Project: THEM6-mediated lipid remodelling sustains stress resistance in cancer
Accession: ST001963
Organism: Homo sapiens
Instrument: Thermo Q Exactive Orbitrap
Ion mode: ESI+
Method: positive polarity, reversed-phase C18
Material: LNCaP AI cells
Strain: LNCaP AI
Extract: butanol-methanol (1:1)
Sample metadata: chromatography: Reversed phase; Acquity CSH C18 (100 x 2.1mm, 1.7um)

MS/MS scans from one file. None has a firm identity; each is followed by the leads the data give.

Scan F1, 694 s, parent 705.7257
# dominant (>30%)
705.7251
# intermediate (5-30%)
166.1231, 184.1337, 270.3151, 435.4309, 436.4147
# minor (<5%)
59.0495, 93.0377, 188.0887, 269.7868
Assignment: Fragment formulas: 184.1337 C10H18NO2+, 166.1231 C10H16NO+. C46H93N2O2+; most likely C46H92N2O2 as [M+H]+. No structure assigned. Confidence 0.72.
Ranked candidates for C46H92N2O2 [M+H]+: N,N'-dioctadecyldecanediamide, CCCCCCCCCCCCCCCCCCNC(=O)CCCCCCCCC(=O)NCCCCCCCCCCCCCCCCCC (0.50); none of these (0.50)

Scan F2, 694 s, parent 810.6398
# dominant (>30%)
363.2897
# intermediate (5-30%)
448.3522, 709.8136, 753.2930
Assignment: Ion formula probably C47H89NO7P+. Likely class: Glycerophospholipids. Confidence 0.88.

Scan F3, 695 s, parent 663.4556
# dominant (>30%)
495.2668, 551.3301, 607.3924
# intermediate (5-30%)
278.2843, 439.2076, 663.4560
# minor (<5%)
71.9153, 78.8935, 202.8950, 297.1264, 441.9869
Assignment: Likely Tris(2,4-di-tert-butylphenyl)phosphate, CC(C)(C)c1ccc(OP(=O)(Oc2ccc(C(C)(C)C)cc2C(C)(C)C)Oc2ccc(C(C)(C)C)cc2C(C)(C)C)c(C(C)(C)C)c1 (C42H63O4P, [M+H]+). Likely class: Organic phosphoric acids and derivatives. Confidence 0.79.
Ranked candidates for C42H63O4P [M+H]+: Tris(2,4-di-tert-butylphenyl)phosphate, CC(C)(C)c1ccc(OP(=O)(Oc2ccc(C(C)(C)C)cc2C(C)(C)C)Oc2ccc(C(C)(C)C)cc2C(C)(C)C)c(C(C)(C)C)c1 (0.79); tris(3,5-ditert-butylphenyl) phosphate, CC(C)(C)c1cc(OP(=O)(Oc2cc(C(C)(C)C)cc(C(C)(C)C)c2)Oc2cc(C(C)(C)C)cc(C(C)(C)C)c2)cc(C(C)(C)C)c1 (0.04); none of these (0.17)

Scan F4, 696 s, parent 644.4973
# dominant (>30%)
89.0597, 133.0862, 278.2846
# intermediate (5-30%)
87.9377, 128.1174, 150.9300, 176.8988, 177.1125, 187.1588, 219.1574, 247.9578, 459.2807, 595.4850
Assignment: Ion formula probably C32H70NO11+. Likely class: Organooxygen compounds. This scan alone may not settle the call. Confidence 0.85.

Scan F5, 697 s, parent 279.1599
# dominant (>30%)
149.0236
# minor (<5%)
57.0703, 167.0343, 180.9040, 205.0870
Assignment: Fragment formulas: 149.0236 C8H5O3+, 57.0703 C4H9+. C16H23O4+; most likely C16H22O4 as [M+H]+. No structure assigned. Likely class: Benzene and substituted derivatives. Confidence 0.77.
Ranked candidates for C16H22O4 [M+H]+: Dibutyl phthalate, CCCCOC(=O)c1ccccc1C(=O)OCCCC (0.47); Octyl hydrogen phthalate, CCCCCCCCOC(=O)c1ccccc1C(=O)O (0.09); Diisobutyl phthalate, CC(C)COC(=O)c1ccccc1C(=O)OCC(C)C (0.06); Butyl isobutyl phthalate, CCCCOC(=O)c1ccccc1C(=O)OCC(C)C (0.04); none of these (0.34)

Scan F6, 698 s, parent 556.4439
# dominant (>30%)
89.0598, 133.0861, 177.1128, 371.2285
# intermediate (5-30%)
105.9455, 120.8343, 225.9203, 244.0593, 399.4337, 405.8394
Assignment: [M+NH4]+ of C28H58O9; probably Octaethylene glycol monododecyl ether, CCCCCCCCCCCCOCCOCCOCCOCCOCCOCCOCCOCCO or a near isomer. Likely class: Organooxygen compounds. Confidence 0.74.
Ranked candidates for C28H58O9 [M+NH4]+: Octaethylene glycol monododecyl ether, CCCCCCCCCCCCOCCOCCOCCOCCOCCOCCOCCOCCO (0.74); none of these (0.26)

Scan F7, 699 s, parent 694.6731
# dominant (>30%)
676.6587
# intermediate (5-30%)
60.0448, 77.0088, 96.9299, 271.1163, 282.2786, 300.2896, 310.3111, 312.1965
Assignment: A weak lead: Cer 44:1;O3, C44H87NO4, [M+H]+. Confidence 0.67.

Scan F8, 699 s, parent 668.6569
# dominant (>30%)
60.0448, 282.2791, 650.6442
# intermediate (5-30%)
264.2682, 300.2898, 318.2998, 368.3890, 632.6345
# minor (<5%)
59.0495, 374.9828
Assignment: Peaks explained: 650.6442 C42H84NO3+, 318.2998 C18H40NO3+, 300.2898 C18H38NO2+, 282.2791 C18H36NO+, 264.2682 C18H34N+, 60.0448 C2H6NO+. A weak lead: Cer 42:0;O3, C42H85NO4, [M+H]+. Confidence 0.70.

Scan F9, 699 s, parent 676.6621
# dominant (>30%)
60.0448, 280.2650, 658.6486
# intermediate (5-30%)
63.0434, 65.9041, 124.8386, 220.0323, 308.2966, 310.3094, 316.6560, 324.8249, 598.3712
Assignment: Assigned ions: 658.6486 C44H84NO2+, 280.2650 C18H34NO+, 60.0448 C2H6NO+. C44H86NO3+; most likely C44H85NO3 as [M+H]+. No structure assigned. Confidence 0.81.

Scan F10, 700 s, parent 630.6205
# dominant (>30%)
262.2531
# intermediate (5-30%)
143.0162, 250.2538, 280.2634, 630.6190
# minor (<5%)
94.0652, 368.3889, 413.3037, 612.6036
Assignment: Fragments: 280.2634 C18H34NO+, 262.2531 C18H32N+. A weak lead: Cer 42:2;O2, C42H81NO3, [M+H-H2O]+. Confidence 0.66.

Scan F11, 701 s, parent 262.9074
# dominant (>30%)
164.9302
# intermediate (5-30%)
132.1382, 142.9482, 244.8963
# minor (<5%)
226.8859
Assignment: Reads as inorganic or metal-containing ion. Confidence 0.80.

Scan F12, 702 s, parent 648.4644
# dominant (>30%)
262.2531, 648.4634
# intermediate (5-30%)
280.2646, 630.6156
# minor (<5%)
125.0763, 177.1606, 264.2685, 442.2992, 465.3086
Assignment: Ion formula probably C42H64O3P+. What was isolated is the M+1 isotope of that ion.

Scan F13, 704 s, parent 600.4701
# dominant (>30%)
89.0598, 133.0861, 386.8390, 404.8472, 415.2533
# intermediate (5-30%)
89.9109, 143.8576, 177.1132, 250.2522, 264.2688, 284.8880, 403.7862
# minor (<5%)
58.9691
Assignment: Ion formula C30H66NO10+; adduct and structure open. Likely class: Organooxygen compounds. Confidence 1.00.

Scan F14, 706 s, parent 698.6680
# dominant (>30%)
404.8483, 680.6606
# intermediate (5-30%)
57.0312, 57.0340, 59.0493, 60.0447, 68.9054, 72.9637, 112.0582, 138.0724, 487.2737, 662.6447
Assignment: Precursor loses 2 H2O to 662.6447. Low-mass fragments fit 60.0447 C2H6NO+, 59.0493 C3H7O+, 57.0340 C3H5O+.

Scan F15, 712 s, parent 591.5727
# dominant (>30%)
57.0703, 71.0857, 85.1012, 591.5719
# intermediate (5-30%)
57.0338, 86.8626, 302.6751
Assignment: Ranked ion formulas (unconfirmed): C39H75O3+ (score 0.87, explains 77%). Low-mass fragments fit 85.1012 C6H13+, 71.0857 C5H11+, 57.0703 C4H9+.

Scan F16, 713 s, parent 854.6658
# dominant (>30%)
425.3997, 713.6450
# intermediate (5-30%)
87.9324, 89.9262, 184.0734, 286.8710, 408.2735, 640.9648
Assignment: Ion formula probably C49H93NO8P+. Likely class: Glycerophospholipids. Confidence 0.77.

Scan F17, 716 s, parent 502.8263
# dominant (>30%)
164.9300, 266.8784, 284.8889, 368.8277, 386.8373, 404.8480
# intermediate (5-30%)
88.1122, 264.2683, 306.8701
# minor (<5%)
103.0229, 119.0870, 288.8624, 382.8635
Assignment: Reads as inorganic or metal-containing ion. Confidence 0.80.

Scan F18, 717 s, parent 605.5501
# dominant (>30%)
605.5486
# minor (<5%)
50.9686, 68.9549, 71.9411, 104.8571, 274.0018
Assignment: Reads as inorganic or metal-containing ion. Confidence 0.65.

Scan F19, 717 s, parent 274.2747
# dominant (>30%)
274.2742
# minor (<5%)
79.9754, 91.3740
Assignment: Ion formula probably C16H36NO2+. This scan alone may not settle the call.

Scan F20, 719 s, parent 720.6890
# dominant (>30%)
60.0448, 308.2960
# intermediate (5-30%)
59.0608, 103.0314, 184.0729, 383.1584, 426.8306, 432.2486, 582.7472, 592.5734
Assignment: Ranked ion formulas (unconfirmed): C46H90NO4+ (score 0.69, explains 47%). Low-mass fragments fit 60.0448 C2H6NO+.

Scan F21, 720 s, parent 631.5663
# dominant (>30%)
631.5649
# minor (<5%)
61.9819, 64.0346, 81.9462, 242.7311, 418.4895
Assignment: Reads as inorganic or metal-containing ion. Confidence 0.65.

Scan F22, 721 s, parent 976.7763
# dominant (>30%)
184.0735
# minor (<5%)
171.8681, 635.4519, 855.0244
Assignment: Probably PC 50:5, C58H106NO8P, as [M+H]+. Confidence 0.81.
